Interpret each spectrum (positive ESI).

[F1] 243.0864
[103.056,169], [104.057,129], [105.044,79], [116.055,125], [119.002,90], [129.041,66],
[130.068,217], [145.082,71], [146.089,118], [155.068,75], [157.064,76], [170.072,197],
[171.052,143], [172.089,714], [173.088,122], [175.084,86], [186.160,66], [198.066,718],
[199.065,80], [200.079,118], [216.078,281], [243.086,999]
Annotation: Likely lumichrome, Cc1cc2nc3[nH]c(=O)[nH]c(=O)c3nc2cc1C (C12H10N4O2, [M+H]+). Observed at 140 s.

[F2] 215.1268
[76.998,63], [78.994,85], [79.054,303] = C6H7+, [81.070,181] = C6H9+, [83.050,82] = C5H7O+, [91.055,390] = C7H7+,
[92.065,48], [93.070,153] = C7H9+, [95.011,85] = C5H3O2+, [105.070,598] = C8H9+, [106.077,101], [107.086,395] = C8H11+,
[109.065,160] = C7H9O+, [109.101,829] = C8H13+, [110.104,194], [113.060,69] = C6H9O2+, [116.006,119], [123.115,139] = C9H15+,
[131.082,96], [133.100,999] = C10H13+, [146.008,272], [151.111,445] = C10H15O+
Annotation: Likely formula C11H18O4 ([M+H]+, ion C11H19O4+). Confidence 0.79. Observed at 160 s.

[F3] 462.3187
[93.071,157] = C7H9+, [95.086,83] = C7H11+, [103.054,79] = C8H7+, [120.079,999] = C8H10N+, [121.081,82], [131.046,123],
[135.117,46] = C10H15+, [145.101,60] = C11H13+, [151.109,37], [160.119,58], [166.087,485] = C9H12NO2+, [179.064,60],
[215.146,70], [228.092,74], [230.160,55], [239.120,30], [307.089,37], [360.205,34],
[426.298,45] = C27H40NO3+, [430.308,47], [444.304,38], [445.293,40] = C27H41O5+
Annotation: Likely formula C27H43NO5 ([M+H]+, ion C27H44NO5+). Likely class: Carboxylic acids and derivatives. Confidence 0.73. Observed at 213 s.
Structure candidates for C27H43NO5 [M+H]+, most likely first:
  O=C(O)CCCCCCCCCCCCCCCCC(=O)NC(Cc1ccccc1)C(=O)O (in silico): 17%
  not listed: 83%

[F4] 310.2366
[79.053,144] = C6H7+, [93.070,152] = C7H9+, [95.085,83] = C7H11+, [105.053,90] = C4H9O3+, [105.070,255] = C8H9+, [107.085,427] = C8H11+,
[119.057,68], [119.084,999] = C9H11+, [121.101,237] = C9H13+, [123.116,73] = C9H15+, [131.089,86], [133.100,152] = C10H13+,
[145.099,143] = C11H13+, [147.117,136] = C11H15+, [149.089,70], [158.101,84], [159.112,189], [161.131,198] = C12H17+,
[173.131,250], [174.143,75], [181.111,78], [215.175,181]
Annotation: Best ion formula, uncertain: C18H32NO3+. Confidence 0.52. Observed at 215 s.

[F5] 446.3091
[83.084,100] = C6H11+, [86.023,42] = C3H4NO2+, [91.047,33], [97.066,88] = C6H9O+, [98.071,30], [102.055,271] = C4H8NO2+,
[109.100,49] = C8H13+, [120.066,999] = C4H10NO3+, [121.071,42], [144.063,62], [149.131,29], [161.139,28],
[240.161,35], [254.171,117], [259.182,30], [268.189,74] = C15H26NO3+, [272.187,350] = C14H26NO4+, [273.187,29],
[286.202,338] = C15H28NO4+, [287.204,54], [290.197,123] = C14H28NO5+, [304.215,52] = C15H30NO5+
Annotation: Likely formula C23H43NO7 ([M+H]+, ion C23H44NO7+). Likely class: Carboxylic acids and derivatives. Confidence 0.77. Observed at 232 s.

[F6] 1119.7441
[88.037,60] = C3H6NO2+, [97.099,165], [106.050,542] = C3H8NO3+, [107.083,53], [111.118,74] = C8H15+, [125.095,98] = C8H13O+,
[135.114,66] = C5H15N2O2+, [153.127,175] = C10H17O+, [212.162,113] = C12H22NO2+, [240.159,256] = C13H22NO3+, [258.170,999] = C13H24NO4+ (*C(CCCCC(C)C)CC(=O)NC(CO)C(=O)O), [259.173,88],
[262.163,64] = C12H24NO5+, [276.180,119] = C13H26NO5+ (*OC(CCCCC(C)C)CC(=O)NC(CO)C(=O)O), [350.002,57], [400.271,235] = C21H38NO6+ (*C(CCC(C)C)CC(=O)OC(CCCCC(C)C)CC(=O)NC(CO)C(=O)O), [418.281,256] = C21H40NO7+ (*OC(CCC(C)C)CC(=O)OC(CCCCC(C)C)CC(=O)NC(CO)C(=O)O), [419.284,66],
[542.370,87], [560.313,66], [560.377,497], [561.380,104]
Annotation: Likely CC(C)CCCCC(CC(=O)NC(CO)C(=O)O)OC(=O)CC(CCC(C)C)OC(=O)CC(O)CCC(C)C (C29H53NO9, [2M+H]+). Another ion of the same compound would help confirm this. Confidence 0.77. Observed at 250 s.

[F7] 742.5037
[107.084,296] = C8H11+, [123.079,120] = C8H11O+, [125.097,460] = C8H13O+, [149.093,411], [159.113,162], [161.097,134] = C11H13O+,
[167.105,213], [205.121,105] = C13H17O2+, [223.125,115], [247.169,129] = C16H23O2+, [331.231,199], [349.230,136],
[435.310,126] = C26H43O5+, [461.327,103] = C28H45O5+, [515.334,119], [639.426,190] = C39H59O7+, [657.434,649] = C39H61O8+, [658.455,127] = C35H64NO10+,
[675.443,999] = C39H63O9+, [676.447,353], [707.473,265] = C40H67O10+, [742.506,604] = C40H72NO11+ (precursor)
Annotation: Best ion formula, uncertain: C40H72NO11+. Confidence 0.58. Observed at 266 s.

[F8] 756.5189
[107.085,106] = C8H11+, [109.099,96], [123.080,66] = C8H11O+, [125.095,367] = C8H13O+, [149.094,436] = C10H13O+, [149.133,67] = C11H17+,
[159.116,108] = C12H15+, [167.105,152], [177.128,193] = C12H17O+, [263.163,81] = C16H23O3+, [265.179,159] = C16H25O3+, [321.207,96] = C19H29O4+,
[349.240,170] = C21H33O4+, [407.280,101] = C24H39O5+, [639.424,96] = C39H59O7+, [657.438,413] = C39H61O8+, [658.443,193], [675.446,999] = C39H63O9+,
[676.450,367], [689.451,69], [707.475,324] = C40H67O10+, [756.524,170] = C41H74NO11+ (precursor)
Annotation: Best ion formula, uncertain: C41H74NO11+. Another ion of the same compound would help confirm this. Confidence 0.66. Observed at 276 s.

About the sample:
MS platform: Maxis II HD Bruker q-TOF
Study design: A spectral library of natural product standards from the NIH NGC collection, analysed by untargeted LC-MS/MS in positive ionization mode. Each run is a pooled well of pure compounds from a 96-well plate, so there are no experimental groups to compare.
Material: (E)-undec-2-enedioic acid
Run type: standard
Project: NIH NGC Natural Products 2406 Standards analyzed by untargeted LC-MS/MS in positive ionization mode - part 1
